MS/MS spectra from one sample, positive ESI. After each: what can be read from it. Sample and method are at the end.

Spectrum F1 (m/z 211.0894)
84.0847/3%;98.0645/3%;103.0559/2%;114.0428/3%;140.0521/2%;140.9814/3%;142.0506/2%;154.0805/4%;164.0119/3%;166.0673/3%;168.0677/100%;169.0732/9%;170.0750/5%;181.0753/4% C12H9N2+;182.0841/3%;183.0923/26% C12H11N2+;184.0861/3%;196.0632/37%;197.0744/14%;198.0651/3%;209.1235/2%;211.0877/74% C13H11N2O+ precursor
Interpretation: Likely Pyocyanin, C[n+]1c2ccccc2nc2c([O-])cccc21 (C13H10N2O, [M+H]+). Class: Diazanaphthalenes. (p = 0.87). RT = 1.8 min.
Possible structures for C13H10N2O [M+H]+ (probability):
  0.87 Pyocyanin, C[n+]1c2ccccc2nc2c([O-])cccc21
  0.13 other

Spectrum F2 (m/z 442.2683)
70.0677/10%;71.0668/6%;86.0975/16% C5H12N+;116.0761/8%;117.0713/5% C9H9+;133.0624/8% C4H9N2O3+;147.0789/11%;166.0999/5%;168.0694/5%;169.1370/6%;173.1303/10% C8H17N2O2+;185.1636/15% C10H21N2O+;189.0822/5%;197.1242/6% C5H17N4O4+;212.1011/7%;213.0867/28% C9H13N2O4+;215.1423/9% C15H19O+;227.1024/9% C10H15N2O4+;230.1145/100% C9H16N3O4+;231.1193/16%;233.0678/9% C10H9N4O3+;244.1288/68% C10H18N3O4+;245.1329/8%;284.1310/5% C17H18NO3+;291.1033/6%;299.0688/5%;360.1214/5%;427.3213/6%
Interpretation: Ion C20H36N5O6+, likely [M+H]+ of C20H35N5O6; structure open. (p = 0.81). RT = 1.8 min.
Possible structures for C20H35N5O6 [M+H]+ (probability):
  0.06 CCC(C)C(N)C(=O)NC(C(=O)N1CCCC1C(=O)NC(CC(N)=O)C(=O)O)C(C)C (in silico)
  0.04 CC(C)CC(N)C(=O)NC(C(=O)N1CCCC1C(=O)NC(CC(N)=O)C(=O)O)C(C)C (in silico)
  0.90 other

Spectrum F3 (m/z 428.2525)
70.0656/12% C4H8N+;86.0938/7%;102.0555/9% C4H8NO2+;129.9886/11%;130.0467/17%;147.0724/38%;156.0780/7%;157.1379/14%;158.1456/8%;162.0912/9% C10H12NO+;183.0742/11%;185.1208/7%;197.1333/7% C15H17+;200.1042/7% C8H14N3O3+;209.0960/8% C15H13O+;213.1164/12%;217.1166/8%;226.1116/8%;228.1000/13%;241.0438/9% C9H9N2O6+;244.1297/100% C10H18N3O4+;245.1222/12% C9H17N4O4+;265.0787/10%;285.0988/8%;287.1042/8%;289.0840/9%;314.1674/15% C14H24N3O5+;425.2025/7%
Interpretation: Ion C19H34N5O6+, likely [M+H]+ of C19H33N5O6; structure open. Class: Polypeptides. A better scan would help confirm this. (p = 0.89). RT = 1.8 min.
Possible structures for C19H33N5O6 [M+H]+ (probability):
  0.11 CCC(C)C(NC(=O)C(C)N)C(=O)N1CCCC1C(=O)NC(CCC(N)=O)C(=O)O (in silico)
  0.07 CC(C)CC(NC(=O)C(C)N)C(=O)N1CCCC1C(=O)NC(CCC(N)=O)C(=O)O (in silico)
  0.82 other

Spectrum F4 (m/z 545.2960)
70.0708/6%;119.0827/14% C4H11N2O2+;136.0605/6%;155.0683/6%;167.0792/6%;169.1370/7%;195.0714/8% C4H11N4O5+;199.0712/6%;201.1179/6%;202.1229/8% C13H16NO+;203.1008/10%;213.0843/10%;215.1391/58% C10H19N2O3+;216.1492/11% C13H18N3+;230.1145/100% C9H16N3O4+;269.1206/10%;284.1354/6%;287.1333/7%;298.1798/8% C19H24NO2+;301.0177/6%;316.1830/24%;323.1639/7%;330.6665/7%;331.1577/8%;332.1465/14% C13H22N3O7+;333.0469/7%;344.1895/7%;527.2964/8%
Interpretation: Ion C23H41N6O9+, likely [M+H]+ of C23H40N6O9; structure open. Class: Carboxylic acids and derivatives. A better scan would help confirm this. (p = 0.88). RT = 1.8 min.
Possible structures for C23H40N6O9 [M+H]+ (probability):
  0.18 CC(C)C(NC(=O)C1CCCN1C(=O)C(NC(=O)C(CCC(N)=O)NC(=O)C(N)C(C)O)C(C)O)C(=O)O (in silico)
  0.82 other

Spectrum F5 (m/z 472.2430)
83.0627/14%;86.0954/11% C5H12N+;112.0438/13%;180.1111/18%;181.0974/23% C9H13N2O2+;182.0322/13%;183.1087/10% C4H15N4O4+;184.1106/10% C13H14N+;187.0653/12%;198.0203/10%;198.1280/11% C14H16N+;199.1041/17% C4H15N4O5+;208.1053/100%;209.0892/17% C5H13N4O5+;210.0926/16% C14H12NO+;215.1300/11%;225.0968/10%;227.0895/10%;229.1225/14% C15H17O2+;249.1163/14% C15H13N4+;263.9591/14%;275.1034/12%;344.1615/14% C18H22N3O4+;355.1652/31%;357.1566/11%;362.2170/14%;368.0634/10%;454.2265/50% C20H32N5O7+
Interpretation: Ion C20H34N5O8+, likely [M+H]+ of C20H33N5O8; structure open. A better scan would help confirm this. (p = 0.71). RT = 1.8 min

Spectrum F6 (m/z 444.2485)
86.0965/8% C5H12N+;87.0680/7%;102.0554/7% C4H8NO2+;120.0834/7%;130.0497/8% C5H8NO3+;130.1265/6%;147.0765/40% C5H11N2O3+;153.1059/6%;161.0702/7% C9H9N2O+;173.1238/25%;185.1671/7%;190.0913/9% C5H12N5O3+;197.1421/8%;198.1278/9% C14H16N+;199.1236/8% C13H15N2+;199.1426/7%;202.1223/8% C13H16NO+;213.0852/17%;215.1441/9% C15H19O+;227.0982/6% C5H15N4O6+;230.1103/42%;231.1013/17% C14H15O3+;243.1163/8%;244.1301/100% C10H18N3O4+;245.1232/7% C9H17N4O4+;268.1279/8%;318.2097/7% C13H28N5O4+;336.1364/6%
Interpretation: Ion C19H34N5O7+, likely [M+H]+ of C19H33N5O7; structure open. A better scan would help confirm this. (p = 0.82). RT = 1.9 min.
Possible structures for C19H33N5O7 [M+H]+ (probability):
  0.06 CC(C)C(NC(=O)C(N)C(C)O)C(=O)N1CCCC1C(=O)NC(CCC(N)=O)C(=O)O (in silico)
  0.04 CCC(C)C(NC(=O)C(N)CO)C(=O)N1CCCC1C(=O)NC(CCC(N)=O)C(=O)O (in silico)
  0.90 other

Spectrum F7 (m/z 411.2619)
70.0655/4% C4H8N+;72.0859/3%;86.0953/4%;112.1179/3%;116.0716/4% C5H10NO2+;130.0538/5%;141.0646/4% C6H9N2O2+;171.1485/14% C9H19N2O+;177.1037/3%;179.0601/3%;182.1008/4%;183.1517/5%;198.0471/5%;199.1484/3%;209.0958/3%;210.9525/4%;213.1224/100% C10H17N2O3+;227.0997/5%;229.1527/7% C11H21N2O3+;244.1284/33% C10H18N3O4+;244.2008/3%;245.1111/3%;299.1624/3%;305.0564/3%;334.1526/3%;355.1667/5%;359.2092/5% C19H27N4O3+;398.2135/3%
Interpretation: [M+H]+ of C20H34N4O5; a weak lead is CC(C)C(N)C(=O)NC(C(=O)N1CCCC1C(=O)N1CCCC1C(=O)O)C(C)C or something close to it. Class: Polypeptides. (p = 0.65). RT = 1.9 min.
Possible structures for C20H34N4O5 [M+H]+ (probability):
  0.65 CC(C)C(N)C(=O)NC(C(=O)N1CCCC1C(=O)N1CCCC1C(=O)O)C(C)C
  0.35 other

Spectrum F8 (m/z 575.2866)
70.0655/10% C4H8N+;86.0599/11% C4H8NO+;120.0866/8%;127.0978/9% C5H11N4+;143.1237/11%;155.0761/22%;184.1018/10%;186.0862/10% C7H12N3O3+;199.0980/9%;215.0924/11%;217.1328/41% C13H17N2O+;218.1357/9%;226.1155/16% C5H16N5O5+;227.1037/9%;234.1018/27% C15H12N3+;245.1253/52% C9H17N4O4+;246.1270/10%;259.1037/10% C9H15N4O5+;269.0786/9%;279.0714/8%;284.0770/8%;319.1086/9%;323.1721/15%;331.1626/40%;342.1818/11%;360.1331/9% C16H18N5O5+;428.2128/100%;429.2209/11%
Interpretation: Likely NC(=O)CCC(NC(=O)C1CCCN1C(=O)C1CCCN1C(=O)C(N)Cc1ccccc1)C(=O)NC(CO)C(=O)O or a close isomer (C27H38N6O8, [M+H]+). Class: Polypeptides. A better scan would help confirm this. (p = 0.71). RT = 1.9 min.
Possible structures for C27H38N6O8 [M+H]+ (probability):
  0.71 NC(=O)CCC(NC(=O)C1CCCN1C(=O)C1CCCN1C(=O)C(N)Cc1ccccc1)C(=O)NC(CO)C(=O)O
  0.29 other

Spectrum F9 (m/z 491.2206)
70.0601/7%;101.0214/12%;111.0608/9%;120.0816/11% C8H10N+;132.0459/10%;140.0747/8%;147.0778/7% C5H11N2O3+;164.0329/7%;171.0749/43% C7H11N2O3+;181.0680/8% C10H13OS+;182.0451/46% C8H8NO4+;199.0711/19% C8H11N2O4+;215.1443/10%;217.1430/11%;221.0507/12%;229.1540/100% C11H21N2O3+;230.1658/12%;244.1279/42% C10H18N3O4+;245.1283/10%;246.0461/14%;251.1121/8%;263.0652/7%;266.0342/7%;268.1071/8% C15H14N3O2+;336.1482/9% C14H26NO6S+;341.1866/22%;342.1702/8%;360.1212/11% C14H22N3O6S+
Interpretation: Ion C20H35N4O8S+, likely [M+H]+ of C20H34N4O8S; structure open. Class: Polypeptides. A better scan would help confirm this. (p = 0.89). RT = 1.9 min

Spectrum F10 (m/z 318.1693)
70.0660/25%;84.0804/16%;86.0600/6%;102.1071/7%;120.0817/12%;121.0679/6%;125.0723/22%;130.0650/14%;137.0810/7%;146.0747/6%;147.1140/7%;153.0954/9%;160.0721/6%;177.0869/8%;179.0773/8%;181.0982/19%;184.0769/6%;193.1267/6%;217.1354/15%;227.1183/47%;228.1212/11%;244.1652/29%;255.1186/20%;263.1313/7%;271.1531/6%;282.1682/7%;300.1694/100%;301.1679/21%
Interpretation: Tentative composition C18H24NO4+. A better scan would help confirm this. Much of the strong signal is not assigned to this ion. RT = 2.0 min

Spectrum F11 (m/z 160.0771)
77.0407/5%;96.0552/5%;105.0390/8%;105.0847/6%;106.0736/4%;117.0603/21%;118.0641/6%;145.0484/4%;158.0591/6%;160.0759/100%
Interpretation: The ion is C10H10NO+. RT = 2.0 min

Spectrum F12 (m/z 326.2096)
70.0680/22%;72.0806/7% C4H10N+;84.0848/7%;86.0980/23% C5H12N+;116.0723/32% C5H10NO2+;117.0747/7%;125.1083/6% C7H13N2+;126.0583/6%;139.0283/9%;146.0286/6%;163.9959/6%;169.1207/11%;179.9743/6%;180.0427/11%;180.1111/6%;183.1503/36% C10H19N2O+;184.1541/16%;185.1642/22% C10H21N2O+;198.0923/7% C13H12NO+;201.0639/6%;213.1251/100%;214.0565/6%;214.1270/15%;215.1334/11%;229.1532/26% C11H21N2O3+;240.1641/7%;279.0826/6%;322.1783/6%
Interpretation: Tentative composition C16H28N3O4+. (p = 0.58). RT = 2.0 min.
Possible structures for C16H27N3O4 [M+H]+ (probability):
  0.32 Ile-Pro-Pro, CCC(C)C(N)C(=O)N1CCCC1C(=O)N1CCCC1C(=O)O
  0.17 Leu-Pro-Pro, CC(C)CC(N)C(=O)N1CCCC1C(=O)N1CCCC1C(=O)O
  0.51 other

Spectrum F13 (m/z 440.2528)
70.0268/8%;70.0710/8%;86.0896/8%;96.0865/7%;102.0556/10% C4H8NO2+;112.9633/9%;125.0727/8% C6H9N2O+;153.0984/8%;167.0794/17%;169.1344/11% C9H17N2O+;181.0912/11% C4H13N4O4+;183.1490/43% C10H19N2O+;184.1133/9% C13H14N+;195.0769/8% C9H11N2O3+;196.0591/25%;197.1279/8% C10H17N2O2+;211.1417/20%;212.1056/100%;213.0871/30% C9H13N2O4+;214.1404/8%;215.1602/7%;229.1551/42% C11H21N2O3+;230.1129/23% C9H16N3O4+;275.1037/9%;314.1346/8% C13H20N3O6+;324.2193/10%;326.2130/9%;327.1689/23%
Interpretation: Ion C20H34N5O6+, likely [M+H]+ of C20H33N5O6; structure open. A better scan would help confirm this. (p = 0.89). RT = 2.0 min.
Possible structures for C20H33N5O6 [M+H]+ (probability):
  0.05 CCC(C)C(N)C(=O)N1CCCC1C(=O)NC(CC(N)=O)C(=O)N1CCCC1C(=O)O (in silico)
  0.05 CC(C)CC(N)C(=O)N1CCCC1C(=O)NC(CC(N)=O)C(=O)N1CCCC1C(=O)O (in silico)
  0.90 other

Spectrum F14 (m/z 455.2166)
70.0649/7% C4H8N+;122.0614/7% C7H8NO+;126.0511/6%;130.0468/6%;167.0841/5% C13H11+;169.1351/10% C9H17N2O+;170.1417/4%;183.1443/4%;187.0718/4% C7H11N2O4+;195.0715/9% C4H11N4O5+;198.0743/6%;209.1055/5%;211.1438/6% C11H19N2O2+;213.0837/7% C4H13N4O6+;215.1412/100%;217.1415/6%;225.0395/5%;259.1349/7% C16H19O3+;260.1311/6%;263.0900/6%;270.0836/8%;289.1059/5%;320.1233/5% C15H18N3O5+;333.6639/6%;334.0366/5%;340.1455/5%;342.1587/5%;370.1087/6%
Interpretation: Ion C20H31N4O8+, likely [M+H]+ of C20H30N4O8; structure open. A better scan would help confirm this. (p = 0.79). RT = 2.1 min.
Possible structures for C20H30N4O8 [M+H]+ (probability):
  0.13 CC(C)C(NC(=O)C1CCCN1C(=O)C(CCC(=O)O)NC(=O)C1CCC(=O)N1)C(=O)O (in silico)
  0.87 other

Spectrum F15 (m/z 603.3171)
136.0773/6% C8H10NO+;147.0761/10% C5H11N2O3+;169.1343/14% C9H17N2O+;197.1289/16% C10H17N2O2+;198.1342/2%;227.1033/4%;233.1315/7% C18H17+;244.1299/100% C10H18N3O4+;245.1283/9% C14H17N2O2+;261.1259/6%;326.1732/2%;360.1916/5%;390.1648/3%;407.1956/10%;457.2432/2%;489.2347/2%;504.2443/5% C24H34N5O7+;603.3116/7% C29H43N6O8+ precursor
Interpretation: Likely CC(C)C(N)C(=O)N1CCCC1C(=O)NC(Cc1ccc(O)cc1)C(=O)N1CCCC1C(=O)NC(CCC(N)=O)C(=O)O or a close isomer (C29H42N6O8, [M+H]+). Class: Polypeptides. A better scan would help confirm this. (p = 0.72). RT = 2.1 min.
Possible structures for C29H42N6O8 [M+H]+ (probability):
  0.72 CC(C)C(N)C(=O)N1CCCC1C(=O)NC(Cc1ccc(O)cc1)C(=O)N1CCCC1C(=O)NC(CCC(N)=O)C(=O)O
  0.28 other

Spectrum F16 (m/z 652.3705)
86.0968/6% C5H12N+;180.1125/6% C9H14N3O+;181.0932/5% C4H13N4O4+;183.1503/3%;192.1073/4%;198.1240/5% C9H16N3O2+;208.1066/19%;209.0953/5% C15H13O+;211.1415/8% C6H19N4O4+;217.1185/40%;218.1261/5%;226.1190/6% C10H16N3O3+;276.1719/7%;294.1843/4%;296.1570/3%;314.1725/100%;315.1742/27%;321.1953/8%;322.1808/9%;323.1707/3%;339.2012/20%;391.2345/4%;419.2305/6%;427.2538/6%;436.2529/4%;437.2506/4%;634.3482/7% C30H48N7O8+;652.3610/7% C30H50N7O9+ precursor
Interpretation: Ion C30H50N7O9+, likely [M+H]+ of C30H49N7O9; structure open. Class: Polypeptides. (p = 0.89). RT = 2.1 min.
Possible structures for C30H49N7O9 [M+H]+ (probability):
  0.13 CC(C)CC(NC(=O)C1CCCN1C(=O)C(N)CCC(N)=O)C(=O)N1CCCC1C(=O)N1CCCC1C(=O)NC(C(=O)O)C(C)O (in silico)
  0.87 other

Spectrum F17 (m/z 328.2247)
70.0665/48% C4H8N+;71.0721/13%;72.0804/6% C4H10N+;86.0956/13% C5H12N+;87.0977/7%;116.0665/15%;124.0764/6% C7H10NO+;129.1033/7% C6H13N2O+;139.0519/6% C6H7N2O2+;171.0822/8% C12H11O+;176.0703/7% C10H10NO2+;183.1503/40% C10H19N2O+;188.1366/7%;191.0379/10%;193.0910/7%;211.1377/7%;212.1392/6% C10H18N3O2+;213.1232/17% C10H17N2O3+;215.1383/100% C10H19N2O3+;216.1366/9%;226.1497/7%;229.1588/39%;237.0817/12%;267.1612/7% C15H23O4+;290.0817/9%;296.1711/7%;312.1330/7%;325.2064/7%
Interpretation: Tentative composition C16H30N3O4+. (p = 0.62). RT = 2.2 min.
Possible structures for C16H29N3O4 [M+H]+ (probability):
  0.19 Ile-Pro-Val, CCC(C)C(N)C(=O)N1CCCC1C(=O)NC(C(=O)O)C(C)C
  0.10 CCC(C)C(NC(=O)C1CCCN1C(=O)C(N)C(C)C)C(=O)O
  0.03 Leu-Pro-Val, CC(C)CC(N)C(=O)N1CCCC1C(=O)NC(C(=O)O)C(C)C
  0.68 other

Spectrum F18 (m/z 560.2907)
103.0559/7% C8H7+;120.0850/8%;141.0966/10%;142.1113/7%;148.0533/7%;181.1017/7% C14H13+;186.1077/6%;199.1069/6% C9H15N2O3+;203.1047/16%;217.1199/100%;222.0847/7%;231.1003/50% C14H15O3+;232.0963/15% C13H14NO3+;233.1235/8% C8H17N4O4+;244.1410/6% C9H18N5O3+;245.1131/45% C10H17N2O5+;298.1489/12%;302.0911/7%;313.1361/10%;328.2250/7%;352.0144/6%;358.4416/7%;361.1984/11%;369.1314/9%;378.1218/7% C12H20N5O9+;395.1412/6% C13H23N4O10+;451.1239/6%;557.1866/7%
Interpretation: Ion C24H42N5O10+, likely [M+H]+ of C24H41N5O10; structure open. Class: Polypeptides. A better scan would help confirm this. (p = 0.81). RT = 2.2 min.
Possible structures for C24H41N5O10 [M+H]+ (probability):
  0.10 CCC(C)C(NC(=O)C(CCC(=O)O)NC(=O)C(N)C(C)O)C(=O)N1CCCC1C(=O)NC(C(=O)O)C(C)O (in silico)
  0.06 CC(C)CC(NC(=O)C(CCC(=O)O)NC(=O)C(N)C(C)O)C(=O)N1CCCC1C(=O)NC(C(=O)O)C(C)O (in silico)
  0.84 other

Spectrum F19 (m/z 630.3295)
129.1005/7%;137.0660/4%;147.0835/9%;186.9669/4%;187.1151/5%;197.1243/4% C5H17N4O4+;222.1192/8% C6H16N5O4+;227.1045/5%;240.1363/14%;244.1276/100%;245.1347/27%;246.1271/6% C18H16N+;258.1300/4%;266.1211/4%;277.1687/4%;296.6870/4%;301.1503/4%;304.1776/5%;309.1942/6%;326.1959/4%;333.1863/4%;364.3429/4%;387.2075/6% C25H27N2O2+;391.1955/18%;392.1979/6%;415.2067/5%;431.1375/4%;467.1996/4%
Interpretation: Ion C30H44N7O8+, likely [M+H]+ of C30H43N7O8; structure open. A better scan would help confirm this. (p = 0.76). RT = 2.2 min.
Possible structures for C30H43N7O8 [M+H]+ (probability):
  0.13 NCCCCC(NC(=O)C1CCC(=O)N1)C(=O)NC(Cc1ccccc1)C(=O)N1CCCC1C(=O)NC(CCC(N)=O)C(=O)O (in silico)
  0.87 other

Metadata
Organism: Pseudomonas aeruginosa
Instrument: microTOF LC
Strain: PA14
Extract: ethyl acetate/methanol
Genotype: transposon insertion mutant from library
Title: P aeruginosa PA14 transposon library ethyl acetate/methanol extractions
